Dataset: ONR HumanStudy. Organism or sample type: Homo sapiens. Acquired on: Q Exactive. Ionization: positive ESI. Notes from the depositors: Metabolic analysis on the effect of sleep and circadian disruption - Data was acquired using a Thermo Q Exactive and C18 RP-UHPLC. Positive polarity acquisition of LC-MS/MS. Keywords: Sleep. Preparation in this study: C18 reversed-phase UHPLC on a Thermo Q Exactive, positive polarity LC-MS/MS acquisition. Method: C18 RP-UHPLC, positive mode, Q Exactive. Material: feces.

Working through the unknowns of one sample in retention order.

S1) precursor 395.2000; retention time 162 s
strong (>30%): 395.204 [precursor]
medium (5-30%): 99.044 [C5H7O2+] 107.049 [C7H7O+] 107.086 [C8H11+] 125.096 153.093
weak (<5%): 71.050 [C4H7O+] 93.071 [C7H9+] 95.050 [C6H7O+] 95.085 [C7H11+] 109.066 [C7H9O+] 123.082 165.093 209.120
-> Likely formula C19H32O7 ([M+Na]+, ion C19H32NaO7+). Confidence 0.79.

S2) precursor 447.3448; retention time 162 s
strong (>30%): 95.049 [C6H7O+] 99.044 [C5H7O2+] 107.049 [C7H7O+] 107.087 [C8H11+] 125.098 127.077 145.103 163.112 [C11H15O+] 187.114 191.107 [C12H15O2+] 209.120 233.117 [C14H17O3+]
medium (5-30%): 93.071 [C7H9+] 173.099
-> Ion formula probably C28H47O4+. Confidence 0.57.

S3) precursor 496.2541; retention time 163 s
strong (>30%): 107.049 [C7H7O+]
medium (5-30%): 108.052 133.065 [C9H9O+] 147.080 [C10H11O+] 161.096 [C11H13O+] 187.112 [C13H15O+] 281.153
weak (<5%): 188.115 282.156 299.163
-> [M+NH4]+ of C25H34O9; a weak lead is OCC1OC(OC(CCc2ccc(O)cc2)CC(O)CCc2ccc(O)cc2)C(O)C(O)C1O or something close to it. Confidence 0.52.
Possible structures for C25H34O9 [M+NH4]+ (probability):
- OCC1OC(OC(CCc2ccc(O)cc2)CC(O)CCc2ccc(O)cc2)C(O)C(O)C1O 0.52
- OCC1OC(OC(CCc2ccc(O)cc2)C(O)CCCc2ccc(O)cc2)C(O)C(O)C1O 0.06
- not listed 0.42

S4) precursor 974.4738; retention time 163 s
strong (>30%): 107.049 [C7H7O+] 281.153 [C19H21O2+]
medium (5-30%): 108.052 133.065 [C9H9O+] 147.080 [C10H11O+] 161.096 [C11H13O+] 187.112 [C13H15O+] 282.156 299.163 [C19H23O3+] 317.174 [C19H25O4+]
weak (<5%): 188.115
-> [2M+NH4]+ of C25H34O9; a weak lead is OCC1OC(OC(CCc2ccc(O)cc2)CC(O)CCc2ccc(O)cc2)C(O)C(O)C1O or something close to it. Another ion of the same compound would help confirm this. Confidence 0.54.

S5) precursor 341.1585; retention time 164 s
strong (>30%): 169.049 [C8H9O4+ (C7H17NaO3 lost)] 181.049 [C9H9O4+ (C6H17NaO3 lost)] 341.157 [precursor]
medium (5-30%): 170.057 267.156 [C13H24NaO4+ (C2H2O3 lost)]
weak (<5%): 81.034 [C5H5O+] 85.028 [C4H5O2+] 99.044 [C5H7O2+] 107.049 [C7H7O+] 109.028 [C6H5O2+] 137.060 [C8H9O2+] 140.047 155.070 [C8H11O3+ (C7H15NaO4 lost)] 325.091
-> Ion formula probably C15H26NaO7+. Another ion of the same compound would help confirm this. Confidence 0.56.

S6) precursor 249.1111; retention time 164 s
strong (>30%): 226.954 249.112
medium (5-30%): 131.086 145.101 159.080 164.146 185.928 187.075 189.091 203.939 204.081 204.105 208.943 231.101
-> Ion formula probably C14H17O4+.

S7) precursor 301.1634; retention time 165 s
strong (>30%): 99.044 [C5H7O2+] 107.049 [C7H7O+ (C8H18O5 lost)] 108.052 111.044 [C6H7O2+ (C9H18O4 lost)] 137.060 [C8H9O2+ (C7H16O4 lost)] 163.112 [C11H15O+ (C4H10O5 lost)] 181.122 [C11H17O2+ (C4H8O4 lost)] 191.107 [C12H15O2+ (C3H10O4 lost)] 209.117 [C12H17O3+ (C3H8O3 lost)] 227.128 [C12H19O4+ (C3H6O2 lost)] 249.148 267.158
medium (5-30%): 111.080 [C7H11O+ (C8H14O5 lost)] 301.163 [precursor]
-> Ion formula C15H25O6+; adduct and structure open. A better scan would help confirm this. Confidence 0.91.

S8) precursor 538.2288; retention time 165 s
strong (>30%): 137.060 [C8H9O2+] 341.138 [C20H21O5+ (C6H15NO6 lost)]
medium (5-30%): 85.028 [C4H5O2+] 131.049 [C9H7O+] 138.063 163.075 [C10H11O2+] 291.101 [C19H15O3+] 305.116 323.127 342.141 359.148 [C20H23O6+ (C6H13NO5 lost)] 360.152
weak (<5%): 223.096 263.106 [C18H15O2+]
-> [M+NH4]+ of C26H32O11; a weak lead is Matairesinoside, COc1cc(CC2COC(=O)C2Cc2ccc(OC3OC(CO)C(O)C(O)C3O)c(OC)c2)ccc1O or something close to it. Confidence 0.51.
Possible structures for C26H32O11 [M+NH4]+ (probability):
- Matairesinoside, COc1cc(CC2COC(=O)C2Cc2ccc(OC3OC(CO)C(O)C(O)C3O)c(OC)c2)ccc1O 0.51
- Styraxlignolide d, COc1cc(CC2C(=O)OCC2Cc2ccc(OC3OC(CO)C(O)C(O)C3O)c(OC)c2)ccc1O 0.08
- not listed 0.41

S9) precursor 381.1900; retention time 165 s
strong (>30%): 381.193 [precursor]
medium (5-30%): 95.050 [C6H7O+] 97.065 [C6H9O+] 99.044 [C5H7O2+] 107.049 [C7H7O+] 107.085 [C8H11+] 109.064 [C7H9O+] 111.080 [C7H11O+] 123.043 [C7H7O2+] 125.096 153.093 165.091 [C10H13O2+] 208.097 265.108 [C14H17O5+ (C6H12O2 lost)]
-> Ion formula probably C20H29O7+. Confidence 0.59.
Possible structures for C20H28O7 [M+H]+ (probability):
- CC=C(C)C(=O)OC1C=C(CO)C(=O)C(OC(=O)C(C)=CCO)C1C(C)C 0.14
- CC=C(C)C(=O)OC1C=C(CO)C(=O)C(OC(=O)C2(C)OC2C)C1C(C)C 0.04
- not listed 0.82

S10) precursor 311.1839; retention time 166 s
strong (>30%): 107.049 [C7H7O+] 125.060 [C7H9O2+ (C10H18O3 lost)] 137.060 [C8H9O2+ (C9H18O3 lost)] 151.039 [C8H7O3+ (C9H20O2 lost)] 163.075 [C10H11O2+ (C7H16O3 lost)] 209.117 [C12H17O3+ (C5H10O2 lost)]
medium (5-30%): 95.085 [C7H11+] 107.085 [C8H11+] 125.096 177.091 [C11H13O2+ (C6H14O3 lost)] 187.112 211.075 225.091 311.185 [precursor]
-> Ion formula probably C17H27O5+. Confidence 0.63.

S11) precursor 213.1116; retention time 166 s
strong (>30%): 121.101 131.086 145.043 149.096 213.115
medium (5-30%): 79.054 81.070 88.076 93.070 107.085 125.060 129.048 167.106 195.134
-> Mass differences fit CH2O2 to 167.106, CH2O2 + H2O to 149.096, C5H8O4 to 81.070. Small ions: 121.101 C9H13+, 107.085 C8H11+, 93.070 C7H9+, 88.076 C4H10NO+, 81.070 C6H9+, 79.054 C6H7+. No formula scored well. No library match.

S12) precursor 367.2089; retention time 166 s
strong (>30%): 367.210 [precursor]
medium (5-30%): 99.044 [C5H7O2+] 181.049 [C9H9O4+ (C11H22O2 lost)] 208.097 223.005 226.107 349.205
weak (<5%): 59.050 [C3H7O+] 95.049 [C6H7O+] 109.065 [C7H9O+] 123.080 [C8H11O+] 125.096 165.091 [C10H13O2+] 237.021
-> Likely formula C20H30O6 ([M+H]+, ion C20H31O6+). A better scan would help confirm this. Confidence 0.76.

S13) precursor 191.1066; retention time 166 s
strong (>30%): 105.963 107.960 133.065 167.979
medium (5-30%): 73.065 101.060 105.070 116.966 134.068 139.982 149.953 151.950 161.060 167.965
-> Likely formula C12H14O2 ([M+H]+, ion C12H15O2+). Much of the strong signal is not assigned to this ion.

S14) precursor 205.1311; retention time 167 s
strong (>30%): 178.120 [C9H17NNaO+ (HCN lost)] 205.131 [precursor]
medium (5-30%): 179.124
weak (<5%): 107.049 109.028 113.964 119.049 147.044 149.096 151.075 164.047 179.070
-> Ion formula probably C10H18N2NaO+. Confidence 0.85.

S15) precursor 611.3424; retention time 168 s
strong (>30%): 345.180 [C19H25N2O4+] 470.265 611.343 [precursor]
medium (5-30%): 124.077 126.093 142.086 [C7H12NO2+] 145.088 166.086 [C9H12NO2+] 180.102 [C10H14NO2+] 181.052 346.184 471.269 486.261 487.263
-> Likely formula C33H46N4O7 ([M+H]+, ion C33H47N4O7+). Confidence 0.86.
Possible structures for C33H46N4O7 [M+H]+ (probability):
- CCC1C(C=C2NC(Cc3[nH]c(CC4NC(=O)C(C(C)O)=C4C)c(C)c3CCC(=O)O)=C(CCC(=O)O)C2C)NC(=O)C1C 0.09
- CCC1C(CC2=NC(Cc3[nH]c(CC4NC(=O)C(CCO)=C4C)c(C)c3CCC(=O)O)C(CCC(=O)O)=C2C)NC(=O)C1C (in silico) 0.07
- CCC1=C(C)C(Cc2[nH]c(Cc3[nH]c(CC4NC(=O)C(C)C4CCO)c(C)c3CCC(=O)O)c(CCC(=O)O)c2C)NC1=O (in silico) 0.04
- not listed 0.80
